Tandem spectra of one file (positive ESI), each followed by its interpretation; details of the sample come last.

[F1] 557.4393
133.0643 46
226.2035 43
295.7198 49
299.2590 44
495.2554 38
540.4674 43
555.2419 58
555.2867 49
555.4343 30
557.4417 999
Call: Best ion formula, uncertain: C30H62NaO7+. This ion alone may not settle the call. It comes off at 515 s.

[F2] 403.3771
89.0598 451
107.0716 68 C4H11O3+
109.1077 54
113.1244 49
133.0828 106
151.0466 47
151.0959 999 C6H15O4+
152.1028 122
401.3291 99
403.3749 387 C24H51O4+ precursor
Call: [M+H]+ of C24H50O4; a weak lead is 2-[2-(2-octadecoxyethoxy)ethoxy]ethanol, CCCCCCCCCCCCCCCCCCOCCOCCOCCO or something close to it. A better scan would help confirm this. Estimated probability 0.52. It comes off at 516 s.
Structure candidates for C24H50O4 [M+H]+, most likely first: 2-[2-(2-octadecoxyethoxy)ethoxy]ethanol, CCCCCCCCCCCCCCCCCCOCCOCCOCCO: 52% | something else: 48%

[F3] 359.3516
85.1056 25
89.0588 156
90.0537 21
107.0707 999 C4H11O3+
108.0780 41
111.1194 21
163.0742 28
226.2134 41
253.2883 36
359.3467 191
Call: Likely formula C22H46O3 ([M+H]+, ion C22H47O3+). A better scan would help confirm this. Estimated probability 0.77. It comes off at 518 s.
Structure candidates for C22H46O3 [M+H]+, most likely first: 2-(2-octadecoxyethoxy)ethanol, CCCCCCCCCCCCCCCCCCOCCOCCO: 32% | something else: 68%

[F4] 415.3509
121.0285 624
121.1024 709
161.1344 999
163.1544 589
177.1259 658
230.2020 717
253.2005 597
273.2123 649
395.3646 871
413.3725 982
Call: Best ion formula, uncertain: C28H47O2+. A better scan would help confirm this. Some main peaks are unassigned, so the spectrum may be mixed. It comes off at 518 s.

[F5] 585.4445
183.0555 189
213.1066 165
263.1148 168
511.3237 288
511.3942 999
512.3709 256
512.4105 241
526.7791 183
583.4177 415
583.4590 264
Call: Unknown. It comes off at 521 s.

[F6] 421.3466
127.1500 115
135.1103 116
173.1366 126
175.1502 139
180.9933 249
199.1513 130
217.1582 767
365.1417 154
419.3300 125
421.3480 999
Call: Best ion formula, uncertain: C30H45O+. A better scan would help confirm this. It comes off at 523 s.

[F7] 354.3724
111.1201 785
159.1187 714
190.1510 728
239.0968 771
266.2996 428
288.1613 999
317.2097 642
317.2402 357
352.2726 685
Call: Best ion formula, uncertain: C23H48NO+. A better scan would help confirm this. Some main peaks are unassigned, so the spectrum may be mixed. It comes off at 524 s.

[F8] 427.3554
97.0678 107
137.1392 106
163.1498 112 C12H19+
173.0978 477 C12H13O+
269.1777 106
409.3421 999 C29H45O+ loss of H2O
410.3452 261
411.3581 220
425.3492 604
427.3579 834 C29H47O2+ precursor
Call: Best ion formula, uncertain: C29H47O2+. A better scan would help confirm this. Estimated probability 0.79. It comes off at 525 s.

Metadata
Sample origin: Homo sapiens
Mass spectrometer: maXis
Material: skin swab
Method: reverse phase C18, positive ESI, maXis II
Extract: 80% methanol
Clinical group: deceased
Treatment: decomposition of donor body outdoors
Study: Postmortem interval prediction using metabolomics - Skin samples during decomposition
